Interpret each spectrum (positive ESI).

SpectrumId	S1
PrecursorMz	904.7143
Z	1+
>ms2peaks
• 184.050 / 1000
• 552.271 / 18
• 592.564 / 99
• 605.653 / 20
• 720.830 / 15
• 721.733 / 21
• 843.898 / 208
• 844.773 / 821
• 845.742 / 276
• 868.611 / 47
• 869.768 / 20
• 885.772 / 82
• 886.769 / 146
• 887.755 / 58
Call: Ion formula probably C54H99NO7P+. This scan alone may not settle the call. Retention time: 1441 s.

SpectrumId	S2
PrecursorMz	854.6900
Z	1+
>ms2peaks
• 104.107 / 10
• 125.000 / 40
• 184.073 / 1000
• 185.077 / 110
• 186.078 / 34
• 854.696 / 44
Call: Probably PC O-42:4, C50H94NO7P, as [M+H]+. What was isolated is the M+2 isotope of that ion. Estimated probability 0.74. Retention time: 1443 s.

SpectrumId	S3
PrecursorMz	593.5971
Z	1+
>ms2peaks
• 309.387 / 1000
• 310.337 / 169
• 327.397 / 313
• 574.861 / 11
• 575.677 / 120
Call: Composition C38H77N2O2+; not identified further. This scan alone may not settle the call. Some main peaks are unassigned, so the spectrum may be mixed. Retention time: 1444 s.

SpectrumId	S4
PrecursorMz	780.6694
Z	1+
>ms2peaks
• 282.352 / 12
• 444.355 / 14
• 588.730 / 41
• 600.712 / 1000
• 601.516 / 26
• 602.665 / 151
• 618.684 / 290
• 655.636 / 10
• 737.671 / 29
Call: Ion formula probably C47H90NO7+. This scan alone may not settle the call. Some main peaks are unassigned, so the spectrum may be mixed. Retention time: 1444 s.

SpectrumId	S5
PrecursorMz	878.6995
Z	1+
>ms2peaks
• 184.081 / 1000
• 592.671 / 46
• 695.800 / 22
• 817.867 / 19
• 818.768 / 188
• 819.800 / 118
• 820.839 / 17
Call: Ion formula probably C52H97NO7P+. This scan alone may not settle the call. Retention time: 1445 s.

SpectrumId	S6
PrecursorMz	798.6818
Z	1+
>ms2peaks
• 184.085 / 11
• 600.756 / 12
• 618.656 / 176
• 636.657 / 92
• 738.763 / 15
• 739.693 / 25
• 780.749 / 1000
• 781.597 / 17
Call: Ion formula probably C47H92NO8+. This scan alone may not settle the call. Some main peaks are unassigned, so the spectrum may be mixed. Retention time: 1446 s.

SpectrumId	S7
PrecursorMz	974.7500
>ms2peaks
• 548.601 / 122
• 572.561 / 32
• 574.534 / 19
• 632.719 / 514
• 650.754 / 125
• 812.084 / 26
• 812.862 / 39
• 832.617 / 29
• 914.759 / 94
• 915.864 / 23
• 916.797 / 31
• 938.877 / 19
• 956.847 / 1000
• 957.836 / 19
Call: Ion formula probably C54H104NO13+. This scan alone may not settle the call. Retention time: 1446 s.

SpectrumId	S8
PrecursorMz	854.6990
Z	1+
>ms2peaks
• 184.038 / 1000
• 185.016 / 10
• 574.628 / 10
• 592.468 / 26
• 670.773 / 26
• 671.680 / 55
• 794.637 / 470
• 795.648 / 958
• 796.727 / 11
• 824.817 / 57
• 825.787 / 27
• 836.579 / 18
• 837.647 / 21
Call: Ion formula probably C50H97NO7P+. This scan alone may not settle the call. Retention time: 1454 s.

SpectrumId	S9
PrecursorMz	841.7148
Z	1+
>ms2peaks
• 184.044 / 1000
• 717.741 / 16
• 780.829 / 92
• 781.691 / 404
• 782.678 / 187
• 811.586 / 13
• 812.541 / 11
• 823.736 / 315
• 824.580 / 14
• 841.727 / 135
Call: Probably SM 44:2;O2, C49H97N2O6P, as [M+H]+. This scan alone may not settle the call. Estimated probability 0.79. Retention time: 1466 s.

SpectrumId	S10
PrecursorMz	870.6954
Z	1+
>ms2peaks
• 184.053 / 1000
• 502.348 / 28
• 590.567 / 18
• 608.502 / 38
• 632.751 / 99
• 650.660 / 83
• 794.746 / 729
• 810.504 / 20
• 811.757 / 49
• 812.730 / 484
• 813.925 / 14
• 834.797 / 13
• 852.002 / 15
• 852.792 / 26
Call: Ion formula probably C50H97NO8P+. This scan alone may not settle the call. Retention time: 1468 s.

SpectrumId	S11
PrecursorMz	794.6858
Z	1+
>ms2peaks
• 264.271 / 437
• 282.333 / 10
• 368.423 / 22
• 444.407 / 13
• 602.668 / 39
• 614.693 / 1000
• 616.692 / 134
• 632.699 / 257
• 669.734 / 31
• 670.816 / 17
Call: Composition C48H92NO7+; not identified further. This scan alone may not settle the call. Retention time: 1478 s.

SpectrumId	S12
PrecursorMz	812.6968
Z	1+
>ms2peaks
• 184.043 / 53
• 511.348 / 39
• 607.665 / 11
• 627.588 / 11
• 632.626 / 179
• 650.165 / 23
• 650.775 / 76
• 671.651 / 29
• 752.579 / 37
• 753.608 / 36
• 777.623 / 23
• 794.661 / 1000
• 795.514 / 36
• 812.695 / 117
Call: Ion formula probably C48H94NO8+. This scan alone may not settle the call. Estimated probability 0.70. Retention time: 1478 s.

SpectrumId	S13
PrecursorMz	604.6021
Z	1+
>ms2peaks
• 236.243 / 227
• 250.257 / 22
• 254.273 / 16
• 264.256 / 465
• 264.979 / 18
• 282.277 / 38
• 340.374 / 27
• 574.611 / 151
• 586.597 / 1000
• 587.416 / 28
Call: Composition C40H78NO2+; not identified further. This scan alone may not settle the call. Retention time: 1482 s.

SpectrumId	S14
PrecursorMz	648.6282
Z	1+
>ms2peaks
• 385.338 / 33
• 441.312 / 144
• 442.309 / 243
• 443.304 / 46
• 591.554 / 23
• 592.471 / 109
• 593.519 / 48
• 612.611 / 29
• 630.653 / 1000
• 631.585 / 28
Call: Composition C42H82NO3+; not identified further. This scan alone may not settle the call. Retention time: 1482 s.

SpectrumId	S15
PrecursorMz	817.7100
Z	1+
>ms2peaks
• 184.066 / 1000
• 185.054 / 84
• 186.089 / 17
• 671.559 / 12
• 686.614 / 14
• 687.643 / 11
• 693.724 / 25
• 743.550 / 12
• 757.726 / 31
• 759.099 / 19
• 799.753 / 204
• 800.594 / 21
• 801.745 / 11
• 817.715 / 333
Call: Ion formula probably C47H96N2O6P+. What was isolated is the M+2 isotope of that ion. Retention time: 1485 s.

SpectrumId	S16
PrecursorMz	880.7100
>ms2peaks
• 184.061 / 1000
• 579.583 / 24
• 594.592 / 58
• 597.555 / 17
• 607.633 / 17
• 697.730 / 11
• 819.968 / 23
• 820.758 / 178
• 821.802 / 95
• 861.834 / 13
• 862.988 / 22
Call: A weak lead: PC O-44:4, C52H98NO7P, [M+H]+. This scan alone may not settle the call. Estimated probability 0.68. Retention time: 1494 s.

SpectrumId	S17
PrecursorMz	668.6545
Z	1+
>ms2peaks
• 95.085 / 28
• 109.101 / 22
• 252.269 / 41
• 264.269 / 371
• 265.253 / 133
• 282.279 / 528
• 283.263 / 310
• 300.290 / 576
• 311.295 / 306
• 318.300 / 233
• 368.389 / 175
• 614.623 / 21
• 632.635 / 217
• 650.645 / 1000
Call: Losses from the precursor: H2O to 650.645, 2 H2O to 632.635. Probably Cer 42:0;O3, C42H85NO4, as [M+H]+. Estimated probability 0.71. Retention time: 1495 s.

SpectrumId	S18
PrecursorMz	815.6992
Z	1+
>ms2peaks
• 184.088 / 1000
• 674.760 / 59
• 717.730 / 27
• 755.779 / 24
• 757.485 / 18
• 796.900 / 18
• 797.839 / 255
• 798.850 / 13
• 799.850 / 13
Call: A weak lead: PE-Cer 45:1;O2, C47H95N2O6P, [M+H]+. This scan alone may not settle the call. Estimated probability 0.61. Retention time: 1496 s.

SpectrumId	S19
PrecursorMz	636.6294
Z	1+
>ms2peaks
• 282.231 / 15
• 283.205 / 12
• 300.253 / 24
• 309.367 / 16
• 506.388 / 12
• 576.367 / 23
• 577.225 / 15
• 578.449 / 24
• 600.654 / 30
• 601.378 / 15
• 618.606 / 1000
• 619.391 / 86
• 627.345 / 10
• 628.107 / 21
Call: Likely inorganic or metal-containing ion. This scan alone may not settle the call. Estimated probability 0.78. Retention time: 1500 s.

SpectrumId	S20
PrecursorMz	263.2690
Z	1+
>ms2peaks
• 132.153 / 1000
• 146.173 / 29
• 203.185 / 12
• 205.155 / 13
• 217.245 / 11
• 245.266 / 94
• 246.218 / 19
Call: Ion formula probably C14H35N2O2+. This scan alone may not settle the call. Some main peaks are unassigned, so the spectrum may be mixed. Retention time: 1502 s.

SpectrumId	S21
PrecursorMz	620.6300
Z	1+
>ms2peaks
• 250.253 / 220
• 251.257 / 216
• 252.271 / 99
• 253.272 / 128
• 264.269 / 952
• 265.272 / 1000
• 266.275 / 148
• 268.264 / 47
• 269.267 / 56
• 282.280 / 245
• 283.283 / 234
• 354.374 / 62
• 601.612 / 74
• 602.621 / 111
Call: Likely inorganic or metal-containing ion. This scan alone may not settle the call. Estimated probability 0.78. Retention time: 1502 s.

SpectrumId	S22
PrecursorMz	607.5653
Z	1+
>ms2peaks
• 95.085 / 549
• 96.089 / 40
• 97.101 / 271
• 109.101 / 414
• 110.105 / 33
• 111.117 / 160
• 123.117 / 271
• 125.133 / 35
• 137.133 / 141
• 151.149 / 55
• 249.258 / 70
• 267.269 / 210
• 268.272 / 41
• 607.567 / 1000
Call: Composition C39H75O4+; not identified further. Class: Glycerolipids. Estimated probability 1.00. Retention time: 1505 s.

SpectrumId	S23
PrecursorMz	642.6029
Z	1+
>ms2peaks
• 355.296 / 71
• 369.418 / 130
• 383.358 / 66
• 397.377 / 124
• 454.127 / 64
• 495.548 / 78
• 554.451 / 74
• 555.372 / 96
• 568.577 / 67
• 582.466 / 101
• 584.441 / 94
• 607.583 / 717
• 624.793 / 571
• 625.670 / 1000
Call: Ion formula probably C39H80NO5+. Some main peaks are unassigned, so the spectrum may be mixed. Retention time: 1509 s.

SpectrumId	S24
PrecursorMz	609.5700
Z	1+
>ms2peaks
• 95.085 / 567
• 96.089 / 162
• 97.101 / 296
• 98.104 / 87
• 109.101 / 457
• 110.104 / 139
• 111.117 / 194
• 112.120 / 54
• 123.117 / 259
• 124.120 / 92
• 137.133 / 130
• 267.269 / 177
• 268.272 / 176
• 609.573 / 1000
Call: Small ions: 109.101 C8H13+, 97.101 C7H13+, 95.085 C7H11+. Candidate ion formulas, none certain: C41H73N2O+, score 0.09. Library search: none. Retention time: 1509 s.

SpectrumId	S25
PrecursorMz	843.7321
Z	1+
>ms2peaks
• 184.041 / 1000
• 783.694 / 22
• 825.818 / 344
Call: Composition C49H100N2O6P+; not identified further. This scan alone may not settle the call. Retention time: 1511 s.

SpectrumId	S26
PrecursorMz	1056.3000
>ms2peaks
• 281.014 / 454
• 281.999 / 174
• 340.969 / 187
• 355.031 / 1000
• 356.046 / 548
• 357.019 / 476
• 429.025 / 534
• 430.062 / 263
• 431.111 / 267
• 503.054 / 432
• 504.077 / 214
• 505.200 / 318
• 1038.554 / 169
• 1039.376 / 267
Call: Likely siloxane background ion. This scan alone may not settle the call. Estimated probability 0.89. Retention time: 1512 s.

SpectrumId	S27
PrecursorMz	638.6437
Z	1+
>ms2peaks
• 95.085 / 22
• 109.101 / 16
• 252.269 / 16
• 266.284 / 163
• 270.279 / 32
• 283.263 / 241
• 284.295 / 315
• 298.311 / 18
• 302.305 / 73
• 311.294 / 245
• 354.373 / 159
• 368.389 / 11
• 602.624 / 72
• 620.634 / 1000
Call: Losses from the precursor: H2O to 620.634. Probably Cer 41:0;O2, C41H83NO3, as [M+H]+. Estimated probability 0.80. Retention time: 1518 s.

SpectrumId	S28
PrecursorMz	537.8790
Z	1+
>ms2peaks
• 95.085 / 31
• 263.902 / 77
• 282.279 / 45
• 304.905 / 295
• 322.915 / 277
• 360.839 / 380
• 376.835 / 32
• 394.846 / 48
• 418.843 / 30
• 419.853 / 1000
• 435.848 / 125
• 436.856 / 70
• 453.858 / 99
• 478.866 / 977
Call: Likely inorganic or metal-containing ion. Estimated probability 0.80. Retention time: 1519 s.

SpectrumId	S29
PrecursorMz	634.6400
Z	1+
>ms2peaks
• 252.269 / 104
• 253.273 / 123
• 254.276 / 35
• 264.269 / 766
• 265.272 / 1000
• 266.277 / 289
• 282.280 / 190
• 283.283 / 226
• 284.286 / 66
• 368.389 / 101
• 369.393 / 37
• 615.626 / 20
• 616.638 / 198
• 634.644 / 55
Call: Composition C42H82NO2+; not identified further. What was isolated is the M+2 isotope of that ion. Retention time: 1522 s.

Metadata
Organism or sample type: Homo sapiens
MS platform: LTQ Velos ETD
Study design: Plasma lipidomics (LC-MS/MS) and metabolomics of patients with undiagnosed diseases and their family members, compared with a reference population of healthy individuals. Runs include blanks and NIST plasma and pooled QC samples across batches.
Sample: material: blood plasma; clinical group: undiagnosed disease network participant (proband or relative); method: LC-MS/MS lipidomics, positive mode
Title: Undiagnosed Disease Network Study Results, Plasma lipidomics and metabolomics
